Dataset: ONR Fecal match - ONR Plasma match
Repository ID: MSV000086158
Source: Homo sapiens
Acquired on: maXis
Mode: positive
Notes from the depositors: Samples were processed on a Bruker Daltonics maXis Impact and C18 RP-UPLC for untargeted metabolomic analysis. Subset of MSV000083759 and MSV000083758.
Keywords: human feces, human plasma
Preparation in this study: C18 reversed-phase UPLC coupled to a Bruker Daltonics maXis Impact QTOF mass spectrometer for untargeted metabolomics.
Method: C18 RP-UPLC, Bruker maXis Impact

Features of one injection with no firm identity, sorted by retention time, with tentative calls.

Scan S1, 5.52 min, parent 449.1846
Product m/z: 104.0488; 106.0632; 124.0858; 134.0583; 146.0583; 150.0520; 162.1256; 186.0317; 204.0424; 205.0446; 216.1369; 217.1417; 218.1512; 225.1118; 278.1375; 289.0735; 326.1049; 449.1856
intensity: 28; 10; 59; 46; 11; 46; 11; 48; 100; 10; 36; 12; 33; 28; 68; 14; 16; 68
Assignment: Fragments with one fitting formula: 104.0488 C7H6N+. Formula candidates: C21H29N4O5S+ (score 0.09, explains 97%). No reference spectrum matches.

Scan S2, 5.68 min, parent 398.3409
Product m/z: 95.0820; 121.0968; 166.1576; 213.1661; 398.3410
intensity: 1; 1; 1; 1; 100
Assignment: Tentative composition C27H44NO+. A better scan would help confirm this.

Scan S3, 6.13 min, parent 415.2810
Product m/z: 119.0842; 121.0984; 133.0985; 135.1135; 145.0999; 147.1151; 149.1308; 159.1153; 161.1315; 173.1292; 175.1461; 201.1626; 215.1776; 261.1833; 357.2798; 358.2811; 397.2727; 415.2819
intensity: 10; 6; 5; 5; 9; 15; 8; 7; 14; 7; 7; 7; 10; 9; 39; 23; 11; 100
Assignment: The ion is C24H40NaO4+. Class: Steroids and steroid derivatives.
Peaks: 119.0842: C9H11+; 145.0999: C11H13+; 147.1151: C11H15+; 149.1308: C11H17+; 159.1153: C12H15+; 161.1315: C12H17+; 175.1461: C13H19+; 201.1626: C15H21+; 215.1776: C16H23+; 261.1833: C17H25O2+; 415.2819: precursor

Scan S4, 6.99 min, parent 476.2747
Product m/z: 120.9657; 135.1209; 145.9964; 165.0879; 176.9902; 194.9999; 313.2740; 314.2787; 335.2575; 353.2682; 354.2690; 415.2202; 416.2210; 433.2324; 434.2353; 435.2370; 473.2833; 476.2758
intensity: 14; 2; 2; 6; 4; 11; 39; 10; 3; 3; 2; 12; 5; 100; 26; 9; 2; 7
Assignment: A weak lead: LPE 16:0, C21H44NO7P, [M+Na]+.
Peaks: 165.0879: C8H14NaO2+; 194.9999: C3H9NaO6P+; 415.2202: C19H37NaO6P+ (C2H7NO lost); 433.2324: C19H39NaO7P+ (C2H5N lost); 476.2758: precursor

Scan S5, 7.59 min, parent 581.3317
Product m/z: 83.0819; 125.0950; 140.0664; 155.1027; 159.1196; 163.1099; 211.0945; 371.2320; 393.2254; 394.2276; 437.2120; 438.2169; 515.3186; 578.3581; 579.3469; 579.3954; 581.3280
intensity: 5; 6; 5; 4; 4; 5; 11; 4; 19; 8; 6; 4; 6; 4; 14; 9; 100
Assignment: Tentative composition C29H50NaO10+.
Peaks: 125.0950: C8H13O+; 155.1027: C7H16NaO2+; 163.1099: C11H15O+; 211.0945: C11H15O4+; 393.2254: C22H33O6+; 437.2120: C21H34NaO8+; 581.3280: precursor

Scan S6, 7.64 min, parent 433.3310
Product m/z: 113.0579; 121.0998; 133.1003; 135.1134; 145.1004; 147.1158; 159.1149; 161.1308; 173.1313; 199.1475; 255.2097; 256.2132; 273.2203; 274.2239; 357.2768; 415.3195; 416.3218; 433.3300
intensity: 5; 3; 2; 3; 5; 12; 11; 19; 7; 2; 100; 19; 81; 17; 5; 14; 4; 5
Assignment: Tentatively Barbourgenin, CC1C2C(CC3C4CCC5CC(O)CCC5(C)C4CCC32C)OC12CCC(CO)CO2 or a related isomer (C27H44O4, [M+H]+).
Peaks: 113.0579: C6H9O2+; 145.1004: C11H13+; 147.1158: C11H15+; 159.1149: C12H15+; 161.1308: C12H17+; 173.1313: C13H17+; 255.2097: C19H27+; 273.2203: C19H29O+; 357.2768: C24H37O2+ (C3H8O2 lost); 415.3195: C27H43O3+ (H2O lost); 433.3300: precursor

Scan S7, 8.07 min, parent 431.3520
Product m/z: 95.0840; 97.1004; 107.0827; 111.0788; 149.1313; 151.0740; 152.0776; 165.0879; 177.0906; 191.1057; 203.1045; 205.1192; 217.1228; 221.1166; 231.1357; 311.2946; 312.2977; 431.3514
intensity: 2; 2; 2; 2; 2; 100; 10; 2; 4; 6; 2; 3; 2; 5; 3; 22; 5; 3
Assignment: Ion C28H47O3+, likely [M+H]+ of C28H46O3; structure open. Class: Prenol lipids.
Peaks: 151.0740: C9H11O2+; 191.1057: C12H15O2+; 221.1166: C13H17O3+; 431.3514: precursor
Possible structures for C28H46O3 [M+H]+ (probability): Cc1c(O)cc2c(c1C)OC(C)(C(=O)CCC(C)CCCC(C)CCCC(C)C)CC2 (in silico) 8%; Cc1c(O)cc2c(c1C)OC(C)(CCCC(C)CCCC(C)CCCC(C)C)CC2=O 4%; not listed 88%

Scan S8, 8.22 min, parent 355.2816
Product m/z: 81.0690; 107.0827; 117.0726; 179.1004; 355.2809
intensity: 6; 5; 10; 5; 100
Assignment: Tentative composition C21H39O4+. A better scan would help confirm this.

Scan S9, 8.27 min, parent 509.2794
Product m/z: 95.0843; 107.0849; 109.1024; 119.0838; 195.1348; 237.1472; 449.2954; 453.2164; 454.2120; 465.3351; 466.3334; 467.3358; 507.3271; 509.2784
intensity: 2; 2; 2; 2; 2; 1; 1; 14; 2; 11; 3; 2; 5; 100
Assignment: Tentative composition C29H43NaO4P+. This ion alone may not settle the call.

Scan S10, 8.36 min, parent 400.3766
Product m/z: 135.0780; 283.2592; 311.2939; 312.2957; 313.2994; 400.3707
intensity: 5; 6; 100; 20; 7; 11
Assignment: Tentative composition C24H50NO3+.
Peaks: 135.0780: C9H11O+; 283.2592: C18H35O2+; 311.2939: C20H39O2+ (C4H11NO lost); 400.3707: precursor
Possible structures for C24H50NO3 [M]+ (probability): 2-hydroxyethyl-dimethyl-(2-octadecanoyloxyethyl)azanium, CCCCCCCCCCCCCCCCCC(=O)OCC[N+](C)(C)CCO 45%; not listed 55%

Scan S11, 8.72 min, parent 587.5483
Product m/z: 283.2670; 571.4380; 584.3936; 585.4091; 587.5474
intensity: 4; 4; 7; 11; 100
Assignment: The ion is C36H72N2NaO2+. This ion alone may not settle the call.

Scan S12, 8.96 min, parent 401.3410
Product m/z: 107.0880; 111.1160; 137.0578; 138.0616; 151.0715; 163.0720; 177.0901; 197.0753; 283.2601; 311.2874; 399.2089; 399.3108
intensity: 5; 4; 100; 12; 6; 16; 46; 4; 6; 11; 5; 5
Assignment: Formula candidates: C27H45O2+ (score 0.82, explains 49%). If C27H45O2+: peaks explained: 283.2601 C18H35O2+, 177.0901 C11H13O2+, 137.0578 C8H9O2+, 111.1160 C8H15+. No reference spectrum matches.

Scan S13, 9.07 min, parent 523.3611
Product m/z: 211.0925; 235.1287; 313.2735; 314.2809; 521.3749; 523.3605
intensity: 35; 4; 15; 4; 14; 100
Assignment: Tentative composition C28H52NaO7+.
Peaks: 211.0925: C9H16NaO4+; 235.1287: C12H20NaO3+; 313.2735: C19H37O3+; 523.3605: precursor

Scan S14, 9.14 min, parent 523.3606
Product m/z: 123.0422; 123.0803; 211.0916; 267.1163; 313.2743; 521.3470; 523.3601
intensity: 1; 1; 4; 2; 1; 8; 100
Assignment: Tentative composition C28H52NaO7+.

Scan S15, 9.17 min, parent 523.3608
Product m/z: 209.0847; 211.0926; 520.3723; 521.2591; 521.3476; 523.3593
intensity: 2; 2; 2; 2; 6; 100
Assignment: Tentative composition C28H52NaO7+. A better scan would help confirm this.
